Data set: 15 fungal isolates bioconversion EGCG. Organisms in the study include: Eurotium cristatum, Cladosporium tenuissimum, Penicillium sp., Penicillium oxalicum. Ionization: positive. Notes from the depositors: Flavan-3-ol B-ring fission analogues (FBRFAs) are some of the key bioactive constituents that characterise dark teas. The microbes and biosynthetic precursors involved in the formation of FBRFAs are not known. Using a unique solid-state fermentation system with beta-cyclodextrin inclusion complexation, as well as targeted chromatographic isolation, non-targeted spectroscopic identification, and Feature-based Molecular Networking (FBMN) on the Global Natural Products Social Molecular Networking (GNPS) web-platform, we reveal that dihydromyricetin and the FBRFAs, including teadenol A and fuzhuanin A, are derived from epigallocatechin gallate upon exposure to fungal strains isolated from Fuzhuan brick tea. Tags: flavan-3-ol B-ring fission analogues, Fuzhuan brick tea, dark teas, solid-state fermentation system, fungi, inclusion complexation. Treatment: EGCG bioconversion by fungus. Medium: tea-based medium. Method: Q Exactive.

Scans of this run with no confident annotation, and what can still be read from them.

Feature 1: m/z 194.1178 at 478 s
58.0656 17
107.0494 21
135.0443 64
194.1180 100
[M]+ of C11H16NO2; a weak lead is (4-carboxyphenyl)methyl-trimethylazanium, C[N+](C)(C)Cc1ccc(C(=O)O)cc1 or something close to it. Estimated probability 0.52.
Ranked candidates for C11H16NO2 [M]+: 42% (4-carboxyphenyl)methyl-trimethylazanium, C[N+](C)(C)Cc1ccc(C(=O)O)cc1; 6% (3-carboxyphenyl)methyl-trimethylazanium, C[N+](C)(C)Cc1cccc(C(=O)O)c1; 52% not listed
Fragment ions: 194.1180 C11H16NO2+ precursor; 135.0443 C8H7O2+ (C3H9N lost); 107.0494 C7H7O+ (C4H9NO lost); 58.0656 C3H8N+

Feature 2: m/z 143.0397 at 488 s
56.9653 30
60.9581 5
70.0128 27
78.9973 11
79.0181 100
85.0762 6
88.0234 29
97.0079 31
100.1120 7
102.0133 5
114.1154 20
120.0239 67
Unassigned.

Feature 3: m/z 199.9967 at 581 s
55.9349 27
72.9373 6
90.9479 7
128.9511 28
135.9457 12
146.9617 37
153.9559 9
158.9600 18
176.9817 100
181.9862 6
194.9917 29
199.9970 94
Reads as inorganic or metal-containing ion. Estimated probability 0.80.

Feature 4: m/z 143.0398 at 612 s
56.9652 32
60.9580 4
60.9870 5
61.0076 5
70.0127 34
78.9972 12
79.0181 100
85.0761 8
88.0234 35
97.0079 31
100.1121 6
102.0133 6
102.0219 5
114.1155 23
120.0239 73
Unknown.

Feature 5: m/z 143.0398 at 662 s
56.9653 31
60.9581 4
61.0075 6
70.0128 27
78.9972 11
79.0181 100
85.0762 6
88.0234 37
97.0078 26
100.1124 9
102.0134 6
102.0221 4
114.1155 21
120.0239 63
No confident match or formula.

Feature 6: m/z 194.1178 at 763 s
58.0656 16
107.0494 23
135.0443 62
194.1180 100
[M]+ of C11H16NO2; a weak lead is (4-carboxyphenyl)methyl-trimethylazanium, C[N+](C)(C)Cc1ccc(C(=O)O)cc1 or something close to it. Estimated probability 0.52.
Ranked candidates for C11H16NO2 [M]+: 42% (4-carboxyphenyl)methyl-trimethylazanium, C[N+](C)(C)Cc1ccc(C(=O)O)cc1; 6% (3-carboxyphenyl)methyl-trimethylazanium, C[N+](C)(C)Cc1cccc(C(=O)O)c1; 52% not listed
Fragment ions: 194.1180 C11H16NO2+ precursor; 135.0443 C8H7O2+ (C3H9N lost); 107.0494 C7H7O+ (C4H9NO lost); 58.0656 C3H8N+

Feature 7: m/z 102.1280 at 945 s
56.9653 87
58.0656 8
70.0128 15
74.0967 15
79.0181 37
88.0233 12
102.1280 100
Ion formula probably C6H16N+. This spectrum alone may not be enough to confirm it. Some main peaks are unassigned, so the spectrum may be mixed.

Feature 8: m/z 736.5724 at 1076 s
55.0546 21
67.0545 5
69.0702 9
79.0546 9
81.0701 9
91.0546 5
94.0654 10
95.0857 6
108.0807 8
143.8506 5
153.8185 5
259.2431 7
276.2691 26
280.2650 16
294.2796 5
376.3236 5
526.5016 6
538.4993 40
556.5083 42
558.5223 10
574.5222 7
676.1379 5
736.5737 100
Probably HexCer 37:4;O2, C43H77NO8, as [M+H]+. Estimated probability 0.71.
Fragment ions: 736.5737 C43H78NO8+ precursor; 574.5222 C37H68NO3+; 538.4993 C37H64NO+; 294.2796 C19H36NO+; 280.2650 C18H34NO+; 276.2691 C19H34N+; 259.2431 C19H31+; 108.0807 C7H10N+; 95.0857 C7H11+; 94.0654 C6H8N+; 91.0546 C7H7+; 81.0701 C6H9+; 79.0546 C6H7+; 69.0702 C5H9+; 67.0545 C5H7+; 55.0546 C4H7+
